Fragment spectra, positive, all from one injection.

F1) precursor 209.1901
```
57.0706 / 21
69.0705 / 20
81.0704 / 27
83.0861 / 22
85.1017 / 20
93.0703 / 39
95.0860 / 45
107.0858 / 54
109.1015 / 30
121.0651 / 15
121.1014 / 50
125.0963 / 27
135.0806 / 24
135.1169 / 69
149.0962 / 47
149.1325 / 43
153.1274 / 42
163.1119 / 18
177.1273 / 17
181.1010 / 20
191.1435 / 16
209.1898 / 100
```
C14H25O+; most likely C14H24O as [M+H]+. No structure assigned. Estimated probability 0.72. RT = 552 s.
Peak assignments: 57.0706 = C4H9+; 69.0705 = C5H9+; 81.0704 = C6H9+; 83.0861 = C6H11+; 85.1017 = C6H13+; 93.0703 = C7H9+; 95.0860 = C7H11+; 107.0858 = C8H11+; 109.1015 = C8H13+; 121.1014 = C9H13+ loss of C5H12O; 125.0963 = C8H13O+ loss of C6H12; 135.1169 = C10H15+ loss of C4H10O; 149.1325 = C11H17+ loss of C3H8O; 153.1274 = C10H17O+ loss of C4H8; 209.1898 = precursor

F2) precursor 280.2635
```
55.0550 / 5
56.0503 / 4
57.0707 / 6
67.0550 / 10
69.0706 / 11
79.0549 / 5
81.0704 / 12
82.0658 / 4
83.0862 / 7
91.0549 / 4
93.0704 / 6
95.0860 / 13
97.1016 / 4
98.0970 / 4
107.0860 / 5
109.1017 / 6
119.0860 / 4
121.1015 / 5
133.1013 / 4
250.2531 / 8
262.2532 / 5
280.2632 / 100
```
Tentatively the lipid SPB 18:2;O2 (C18H35NO2, [M+H-H2O]+). Estimated probability 0.65. RT = 573 s.
Peak assignments: 55.0550 = C4H7+; 56.0503 = C3H6N+; 57.0707 = C4H9+; 67.0550 = C5H7+; 69.0706 = C5H9+; 79.0549 = C6H7+; 81.0704 = C6H9+; 82.0658 = C5H8N+; 83.0862 = C6H11+; 91.0549 = C7H7+; 93.0704 = C7H9+; 95.0860 = C7H11+; 97.1016 = C7H13+; 98.0970 = C6H12N+; 107.0860 = C8H11+; 109.1017 = C8H13+; 119.0860 = C9H11+; 121.1015 = C9H13+; 133.1013 = C10H13+; 250.2531 = C17H32N+ loss of CH2O; 262.2532 = C18H32N+ loss of H2O; 280.2632 = precursor

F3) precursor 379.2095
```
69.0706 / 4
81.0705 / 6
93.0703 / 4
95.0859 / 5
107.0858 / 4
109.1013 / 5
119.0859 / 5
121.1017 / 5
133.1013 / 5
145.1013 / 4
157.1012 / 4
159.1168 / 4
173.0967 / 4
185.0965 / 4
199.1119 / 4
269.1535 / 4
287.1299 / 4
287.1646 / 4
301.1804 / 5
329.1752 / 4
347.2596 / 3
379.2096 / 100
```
Ion formula probably C19H32NaO6+. This ion alone may not settle the call. Estimated probability 0.56. RT = 574 s.
Peak assignments: 69.0706 = C5H9+; 81.0705 = C6H9+; 93.0703 = C7H9+; 95.0859 = C7H11+; 107.0858 = C8H11+; 109.1013 = C8H13+; 119.0859 = C9H11+; 121.1017 = C9H13+; 133.1013 = C10H13+; 145.1013 = C11H13+; 157.1012 = C12H13+; 159.1168 = C12H15+; 173.0967 = C12H13O+; 185.0965 = C13H13O+; 199.1119 = C14H15O+; 269.1535 = C18H21O2+; 287.1646 = C18H23O3+ loss of CH9NaO3; 301.1804 = C19H25O3+ loss of H7NaO3; 379.2096 = precursor

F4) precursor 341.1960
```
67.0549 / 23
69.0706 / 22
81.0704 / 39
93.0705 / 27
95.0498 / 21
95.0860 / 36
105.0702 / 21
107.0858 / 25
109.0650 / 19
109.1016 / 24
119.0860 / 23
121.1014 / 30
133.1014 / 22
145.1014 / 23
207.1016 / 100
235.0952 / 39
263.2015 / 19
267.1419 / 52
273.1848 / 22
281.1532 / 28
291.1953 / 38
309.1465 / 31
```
Ion formula probably C18H29O6+. Estimated probability 0.86. RT = 584 s.
Peak assignments: 67.0549 = C5H7+; 69.0706 = C5H9+; 81.0704 = C6H9+; 93.0705 = C7H9+; 95.0498 = C6H7O+; 95.0860 = C7H11+; 105.0702 = C8H9+; 107.0858 = C8H11+; 109.0650 = C7H9O+; 109.1016 = C8H13+; 119.0860 = C9H11+; 121.1014 = C9H13+; 133.1014 = C10H13+; 145.1014 = C11H13+; 207.1016 = C12H15O3+; 263.2015 = C17H27O2+ loss of CH2O4

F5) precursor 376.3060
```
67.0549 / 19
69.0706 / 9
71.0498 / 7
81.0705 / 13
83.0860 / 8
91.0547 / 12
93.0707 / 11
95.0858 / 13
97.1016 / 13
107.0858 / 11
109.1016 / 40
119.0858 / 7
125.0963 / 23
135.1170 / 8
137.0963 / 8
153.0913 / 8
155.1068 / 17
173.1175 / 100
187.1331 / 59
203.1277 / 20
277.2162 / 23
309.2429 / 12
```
C20H42NO5+; most likely C20H38O5 as [M+NH4]+. No structure assigned. Class: Fatty Acyls. Estimated probability 0.87. RT = 588 s.
Peak assignments: 67.0549 = C5H7+; 69.0706 = C5H9+; 71.0498 = C4H7O+; 81.0705 = C6H9+; 83.0860 = C6H11+; 91.0547 = C7H7+; 93.0707 = C7H9+; 95.0858 = C7H11+; 97.1016 = C7H13+; 107.0858 = C8H11+; 109.1016 = C8H13+; 119.0858 = C9H11+; 125.0963 = C8H13O+; 135.1170 = C10H15+; 137.0963 = C9H13O+; 153.0913 = C9H13O2+; 155.1068 = C9H15O2+; 173.1175 = C9H17O3+; 187.1331 = C10H19O3+; 203.1277 = C10H19O4+; 277.2162 = C18H29O2+ loss of C2H13NO3; 309.2429 = C19H33O3+ loss of CH9NO2

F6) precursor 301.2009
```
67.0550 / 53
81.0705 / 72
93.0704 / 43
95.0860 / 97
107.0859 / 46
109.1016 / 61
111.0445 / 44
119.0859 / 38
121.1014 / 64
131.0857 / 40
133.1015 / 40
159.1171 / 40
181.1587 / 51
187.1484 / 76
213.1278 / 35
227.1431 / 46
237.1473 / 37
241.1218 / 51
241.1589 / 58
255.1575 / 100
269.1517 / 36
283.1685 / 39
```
Ion formula C16H29O5+; adduct and structure open. This ion alone may not settle the call. Estimated probability 0.95. RT = 597 s.
Peak assignments: 67.0550 = C5H7+; 81.0705 = C6H9+; 93.0704 = C7H9+; 95.0860 = C7H11+; 107.0859 = C8H11+; 109.1016 = C8H13+; 111.0445 = C6H7O2+; 119.0859 = C9H11+; 121.1014 = C9H13+; 131.0857 = C10H11+; 133.1015 = C10H13+; 159.1171 = C12H15+; 181.1587 = C12H21O+; 187.1484 = C14H19+; 213.1278 = C15H17O+ loss of CH12O4

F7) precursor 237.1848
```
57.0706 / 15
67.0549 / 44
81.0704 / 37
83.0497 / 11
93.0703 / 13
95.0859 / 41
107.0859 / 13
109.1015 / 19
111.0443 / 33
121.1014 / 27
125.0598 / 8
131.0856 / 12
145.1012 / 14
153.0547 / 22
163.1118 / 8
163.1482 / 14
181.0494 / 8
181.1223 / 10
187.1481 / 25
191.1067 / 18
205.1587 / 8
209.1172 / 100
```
Ion formula C15H25O2+; adduct and structure open. Estimated probability 1.00. RT = 597 s.
Peak assignments: 57.0706 = C4H9+; 67.0549 = C5H7+; 81.0704 = C6H9+; 83.0497 = C5H7O+; 93.0703 = C7H9+; 95.0859 = C7H11+; 107.0859 = C8H11+; 109.1015 = C8H13+; 111.0443 = C6H7O2+; 121.1014 = C9H13+; 125.0598 = C7H9O2+; 163.1118 = C11H15O+ loss of C4H10O; 163.1482 = C12H19+ loss of C3H6O2; 181.1223 = C11H17O2+ loss of C4H8; 187.1481 = C14H19+ loss of CH6O2; 205.1587 = C14H21O+ loss of CH4O

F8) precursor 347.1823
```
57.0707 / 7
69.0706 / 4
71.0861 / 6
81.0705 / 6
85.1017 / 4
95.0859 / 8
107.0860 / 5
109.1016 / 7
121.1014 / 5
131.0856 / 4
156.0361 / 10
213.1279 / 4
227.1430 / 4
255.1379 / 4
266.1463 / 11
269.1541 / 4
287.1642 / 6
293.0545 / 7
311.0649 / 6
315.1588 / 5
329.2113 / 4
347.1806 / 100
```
Low-mass fragments fit 131.0856 C10H11+, 121.1014 C9H13+, 109.1016 C8H13+, 107.0860 C8H11+, 95.0859 C7H11+, 85.1017 C6H13+, 81.0705 C6H9+, 71.0861 C5H11+. RT = 600 s

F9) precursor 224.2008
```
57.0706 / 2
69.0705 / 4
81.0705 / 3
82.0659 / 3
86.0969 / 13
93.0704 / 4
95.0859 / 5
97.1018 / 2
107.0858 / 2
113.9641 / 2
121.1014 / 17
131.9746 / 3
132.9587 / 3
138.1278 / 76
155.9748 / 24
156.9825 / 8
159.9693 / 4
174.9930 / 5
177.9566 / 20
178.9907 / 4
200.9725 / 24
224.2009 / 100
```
C14H26NO+; most likely C14H25NO as [M+H]+. No structure assigned. Estimated probability 0.82. RT = 610 s.
Peak assignments: 69.0705 = C5H9+; 81.0705 = C6H9+; 86.0969 = C5H12N+; 93.0704 = C7H9+; 95.0859 = C7H11+; 121.1014 = C9H13+; 138.1278 = C9H16N+ loss of C5H10O; 224.2009 = precursor

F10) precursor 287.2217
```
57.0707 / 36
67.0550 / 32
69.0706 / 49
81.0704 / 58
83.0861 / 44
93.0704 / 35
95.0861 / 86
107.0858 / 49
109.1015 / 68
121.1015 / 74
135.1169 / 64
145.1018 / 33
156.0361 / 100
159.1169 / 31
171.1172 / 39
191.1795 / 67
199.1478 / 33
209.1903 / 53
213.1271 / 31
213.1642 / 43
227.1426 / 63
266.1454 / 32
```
C16H31O4+; most likely C16H30O4 as [M+H]+. No structure assigned. Estimated probability 0.95. RT = 627 s.
Peak assignments: 57.0707 = C4H9+; 67.0550 = C5H7+; 69.0706 = C5H9+; 81.0704 = C6H9+; 83.0861 = C6H11+; 93.0704 = C7H9+; 95.0861 = C7H11+; 107.0858 = C8H11+; 109.1015 = C8H13+; 121.1015 = C9H13+; 135.1169 = C10H15+; 145.1018 = C11H13+; 171.1172 = C13H15+; 191.1795 = C14H23+ loss of C2H8O4; 199.1478 = C15H19+ loss of CH12O4; 209.1903 = C14H25O+ loss of C2H6O3

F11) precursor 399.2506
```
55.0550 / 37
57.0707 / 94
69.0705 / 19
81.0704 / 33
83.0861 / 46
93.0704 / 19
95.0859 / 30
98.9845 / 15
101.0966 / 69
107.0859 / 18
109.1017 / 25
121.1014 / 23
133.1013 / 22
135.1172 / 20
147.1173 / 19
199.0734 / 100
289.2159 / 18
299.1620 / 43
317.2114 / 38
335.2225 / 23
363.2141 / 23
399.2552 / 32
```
Tentatively Tri(butoxyethyl)phosphate, CCCCOCCOP(=O)(OCCOCCCC)OCCOCCCC (C18H39O7P, [M+H]+). Estimated probability 0.65. RT = 630 s.
Peak assignments: 55.0550 = C4H7+; 57.0707 = C4H9+; 69.0705 = C5H9+; 81.0704 = C6H9+; 83.0861 = C6H11+; 93.0704 = C7H9+; 95.0859 = C7H11+; 98.9845 = H4O4P+; 101.0966 = C6H13O+; 107.0859 = C8H11+; 109.1017 = C8H13+; 121.1014 = C9H13+; 133.1013 = C10H13+; 135.1172 = C10H15+; 147.1173 = C11H15+; 199.0734 = C6H16O5P+; 299.1620 = C12H28O6P+; 399.2552 = precursor
Chance of each structure for C18H39O7P [M+H]+: 0.65 Tri(butoxyethyl)phosphate, CCCCOCCOP(=O)(OCCOCCCC)OCCOCCCC; 0.03 tris[2-(2-methylpropoxy)ethyl] phosphate, CC(C)COCCOP(=O)(OCCOCC(C)C)OCCOCC(C)C; 0.03 tris(2-butan-2-yloxyethyl) phosphate, CCC(C)OCCOP(=O)(OCCOC(C)CC)OCCOC(C)CC; 0.29 other

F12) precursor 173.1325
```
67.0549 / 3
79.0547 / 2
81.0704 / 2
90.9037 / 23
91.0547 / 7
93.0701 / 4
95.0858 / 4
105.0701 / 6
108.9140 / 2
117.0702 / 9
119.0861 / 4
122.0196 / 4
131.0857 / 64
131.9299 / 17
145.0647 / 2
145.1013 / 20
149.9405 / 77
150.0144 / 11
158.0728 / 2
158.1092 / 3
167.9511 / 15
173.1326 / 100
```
Ion formula C13H17+; adduct and structure open. RT = 646 s

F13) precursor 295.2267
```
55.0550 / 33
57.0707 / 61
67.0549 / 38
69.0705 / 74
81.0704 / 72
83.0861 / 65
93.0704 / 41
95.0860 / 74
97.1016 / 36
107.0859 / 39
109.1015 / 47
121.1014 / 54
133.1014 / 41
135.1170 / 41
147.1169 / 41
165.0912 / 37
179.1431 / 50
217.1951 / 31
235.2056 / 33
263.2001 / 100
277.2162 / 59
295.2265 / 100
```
Ion formula C18H31O3+; adduct and structure open. Estimated probability 1.00. RT = 647 s.
Peak assignments: 55.0550 = C4H7+; 57.0707 = C4H9+; 67.0549 = C5H7+; 69.0705 = C5H9+; 81.0704 = C6H9+; 83.0861 = C6H11+; 93.0704 = C7H9+; 95.0860 = C7H11+; 97.1016 = C7H13+; 107.0859 = C8H11+; 109.1015 = C8H13+; 121.1014 = C9H13+; 133.1014 = C10H13+; 135.1170 = C10H15+; 147.1169 = C11H15+; 165.0912 = C10H13O2+; 179.1431 = C12H19O+; 217.1951 = C16H25+ loss of C2H6O3; 235.2056 = C16H27O+ loss of C2H4O2; 277.2162 = C18H29O2+ loss of H2O; 295.2265 = precursor

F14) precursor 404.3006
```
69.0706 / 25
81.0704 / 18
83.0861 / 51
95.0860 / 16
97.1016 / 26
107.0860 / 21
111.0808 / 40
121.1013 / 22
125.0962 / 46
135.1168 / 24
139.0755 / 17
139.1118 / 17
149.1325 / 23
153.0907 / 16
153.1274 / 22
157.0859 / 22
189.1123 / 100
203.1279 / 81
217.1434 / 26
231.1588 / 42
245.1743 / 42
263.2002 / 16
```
C21H42NO6+; most likely C21H38O6 as [M+NH4]+. No structure assigned. Estimated probability 0.89. RT = 667 s.
Peak assignments: 69.0706 = C5H9+; 81.0704 = C6H9+; 83.0861 = C6H11+; 95.0860 = C7H11+; 97.1016 = C7H13+; 107.0860 = C8H11+; 111.0808 = C7H11O+; 121.1013 = C9H13+; 125.0962 = C8H13O+; 135.1168 = C10H15+; 139.0755 = C8H11O2+; 139.1118 = C9H15O+; 149.1325 = C11H17+; 153.0907 = C9H13O2+; 153.1274 = C10H17O+; 157.0859 = C8H13O3+; 189.1123 = C9H17O4+; 203.1279 = C10H19O4+; 217.1434 = C11H21O4+; 231.1588 = C12H23O4+

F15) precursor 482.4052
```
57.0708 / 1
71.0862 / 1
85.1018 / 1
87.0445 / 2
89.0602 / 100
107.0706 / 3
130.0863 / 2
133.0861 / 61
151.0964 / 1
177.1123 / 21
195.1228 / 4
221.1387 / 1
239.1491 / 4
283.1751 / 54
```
C25H56NO7+; most likely C25H52O7 as [M+NH4]+. No structure assigned. Class: Organooxygen compounds. Estimated probability 0.89. RT = 672 s.
Peak assignments: 283.1751 = C12H27O7+
Chance of each structure for C25H52O7 [M+NH4]+: 0.27 CCCCCCCCCCCCCOCCOCCOCCOCCOCCOCCO; 0.08 CCCCCCCCCCCC(C)OCCOCCOCCOCCOCCOCCO (in silico); 0.65 other

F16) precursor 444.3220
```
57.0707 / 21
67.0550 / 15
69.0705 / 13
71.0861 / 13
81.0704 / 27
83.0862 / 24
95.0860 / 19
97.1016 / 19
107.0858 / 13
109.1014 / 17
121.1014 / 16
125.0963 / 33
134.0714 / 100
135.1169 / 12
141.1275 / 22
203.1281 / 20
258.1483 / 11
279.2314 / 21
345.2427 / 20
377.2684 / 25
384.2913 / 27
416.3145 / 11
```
Candidate ion formulas, none certain: C26H42N3O3+ (86% of fragment height). Top candidate: [M+H]+ of C26H41N3O3. Under C26H42N3O3+: assigned ions: 384.2913 C25H38NO2+, 345.2427 C22H33O3+, 141.1275 C9H17O+, 135.1169 C10H15+, 134.0714 C7H8N3+, 125.0963 C8H13O+, 121.1014 C9H13+, 109.1014 C8H13+, 107.0858 C8H11+, 97.1016 C7H13+, 95.0860 C7H11+, 83.0862 C6H11+, 81.0704 C6H9+, 71.0861 C5H11+, 69.0705 C5H9+, 67.0550 C5H7+, 57.0707 C4H9+. RT = 685 s

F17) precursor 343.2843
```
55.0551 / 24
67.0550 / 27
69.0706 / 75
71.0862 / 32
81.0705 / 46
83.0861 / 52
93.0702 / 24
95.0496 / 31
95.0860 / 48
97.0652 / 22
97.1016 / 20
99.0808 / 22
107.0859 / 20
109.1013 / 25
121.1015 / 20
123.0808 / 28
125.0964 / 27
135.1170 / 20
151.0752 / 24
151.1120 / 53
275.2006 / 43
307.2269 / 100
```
C20H39O4+; most likely C20H38O4 as [M+H]+. No structure assigned. Estimated probability 0.92. RT = 686 s.
Peak assignments: 55.0551 = C4H7+; 67.0550 = C5H7+; 69.0706 = C5H9+; 71.0862 = C5H11+; 81.0705 = C6H9+; 83.0861 = C6H11+; 93.0702 = C7H9+; 95.0496 = C6H7O+; 95.0860 = C7H11+; 97.0652 = C6H9O+; 97.1016 = C7H13+; 99.0808 = C6H11O+; 107.0859 = C8H11+; 109.1013 = C8H13+; 121.1015 = C9H13+; 123.0808 = C8H11O+; 125.0964 = C8H13O+; 135.1170 = C10H15+; 151.0752 = C9H11O2+; 151.1120 = C10H15O+

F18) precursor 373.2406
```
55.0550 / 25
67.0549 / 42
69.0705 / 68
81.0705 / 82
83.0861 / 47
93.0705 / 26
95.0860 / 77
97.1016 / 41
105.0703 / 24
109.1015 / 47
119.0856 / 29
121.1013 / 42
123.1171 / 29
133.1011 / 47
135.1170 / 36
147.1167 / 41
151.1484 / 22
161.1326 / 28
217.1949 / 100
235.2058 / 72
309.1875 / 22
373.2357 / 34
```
Low-mass fragments fit 161.1326 C12H17+, 151.1484 C11H19+, 135.1170 C10H15+, 123.1171 C9H15+, 121.1013 C9H13+, 119.0856 C9H11+, 109.1015 C8H13+, 105.0703 C8H9+, 97.1016 C7H13+, 95.0860 C7H11+, 93.0705 C7H9+, 83.0861 C6H11+, 81.0705 C6H9+, 69.0705 C5H9+. RT = 691 s

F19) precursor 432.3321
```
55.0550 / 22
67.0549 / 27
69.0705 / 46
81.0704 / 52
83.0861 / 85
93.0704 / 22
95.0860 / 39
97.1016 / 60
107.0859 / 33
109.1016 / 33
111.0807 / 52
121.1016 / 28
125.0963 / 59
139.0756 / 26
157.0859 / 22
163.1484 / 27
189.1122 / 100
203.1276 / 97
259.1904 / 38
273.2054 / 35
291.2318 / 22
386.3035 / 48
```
C23H46NO6+; most likely C23H42O6 as [M+NH4]+. No structure assigned. Estimated probability 0.86. RT = 693 s.
Peak assignments: 55.0550 = C4H7+; 67.0549 = C5H7+; 69.0705 = C5H9+; 81.0704 = C6H9+; 83.0861 = C6H11+; 93.0704 = C7H9+; 95.0860 = C7H11+; 97.1016 = C7H13+; 107.0859 = C8H11+; 109.1016 = C8H13+; 111.0807 = C7H11O+; 121.1016 = C9H13+; 125.0963 = C8H13O+; 139.0756 = C8H11O2+; 157.0859 = C8H13O3+; 163.1484 = C12H19+; 189.1122 = C9H17O4+; 203.1276 = C10H19O4+; 259.1904 = C14H27O4+

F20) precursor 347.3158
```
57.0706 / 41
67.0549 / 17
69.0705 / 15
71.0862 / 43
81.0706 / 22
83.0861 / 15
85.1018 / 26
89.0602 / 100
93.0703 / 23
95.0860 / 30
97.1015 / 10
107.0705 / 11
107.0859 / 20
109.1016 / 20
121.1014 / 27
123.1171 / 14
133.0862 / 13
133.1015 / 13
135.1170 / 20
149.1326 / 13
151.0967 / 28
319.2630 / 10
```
[M+H]+ of C20H42O4; a weak lead is 2-[2-(2-tetradecoxyethoxy)ethoxy]ethanol, CCCCCCCCCCCCCCOCCOCCOCCO or something close to it. Class: Organooxygen compounds. Estimated probability 0.50. RT = 705 s.
Peak assignments: 57.0706 = C4H9+; 67.0549 = C5H7+; 69.0705 = C5H9+; 71.0862 = C5H11+; 81.0706 = C6H9+; 83.0861 = C6H11+; 85.1018 = C6H13+; 93.0703 = C7H9+; 95.0860 = C7H11+; 97.1015 = C7H13+; 107.0705 = C4H11O3+; 107.0859 = C8H11+; 109.1016 = C8H13+; 121.1014 = C9H13+; 123.1171 = C9H15+; 133.1015 = C10H13+; 135.1170 = C10H15+; 149.1326 = C11H17+; 151.0967 = C6H15O4+
Chance of each structure for C20H42O4 [M+H]+: 0.50 2-[2-(2-tetradecoxyethoxy)ethoxy]ethanol, CCCCCCCCCCCCCCOCCOCCOCCO; 0.50 other

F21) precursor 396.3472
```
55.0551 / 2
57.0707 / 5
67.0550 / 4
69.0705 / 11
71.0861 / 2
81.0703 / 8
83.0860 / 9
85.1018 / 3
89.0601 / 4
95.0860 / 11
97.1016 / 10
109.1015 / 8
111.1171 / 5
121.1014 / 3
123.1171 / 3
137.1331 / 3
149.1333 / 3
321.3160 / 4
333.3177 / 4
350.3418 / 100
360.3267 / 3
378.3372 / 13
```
Tentatively the lipid FA 18:1 amide of leucine (C24H45NO3, [M+H]+). Estimated probability 0.52. RT = 737 s.
Peak assignments: 57.0707 = C4H9+; 69.0705 = C5H9+; 81.0703 = C6H9+; 83.0860 = C6H11+; 95.0860 = C7H11+; 97.1016 = C7H13+; 109.1015 = C8H13+; 111.1171 = C8H15+; 321.3160 = C22H41O+ loss of C2H5NO2; 350.3418 = C23H44NO+ loss of CH2O2; 378.3372 = C24H44NO2+ loss of H2O

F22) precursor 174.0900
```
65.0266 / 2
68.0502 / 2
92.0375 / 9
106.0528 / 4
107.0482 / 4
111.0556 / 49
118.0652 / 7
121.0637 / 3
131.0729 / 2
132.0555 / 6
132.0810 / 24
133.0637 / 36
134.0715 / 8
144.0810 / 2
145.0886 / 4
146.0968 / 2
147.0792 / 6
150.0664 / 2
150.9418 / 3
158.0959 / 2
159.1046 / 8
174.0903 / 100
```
Neutral losses: HCN to 147.0792, C2H2O to 132.0810. Low-mass fragments fit 134.0715 C7H8N3+, 132.0810 C9H10N+, 132.0555 C7H6N3+, 118.0652 C8H8N+. RT = 794 s

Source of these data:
Source given for the study: dissolved organic matter
Instrument: Q Exactive Plus
Preparation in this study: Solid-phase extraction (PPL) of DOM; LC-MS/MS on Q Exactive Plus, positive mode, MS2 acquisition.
Material: dissolved organic matter, PPL extract
Study: NIOZ data for DOM interlaboratory study
Accession: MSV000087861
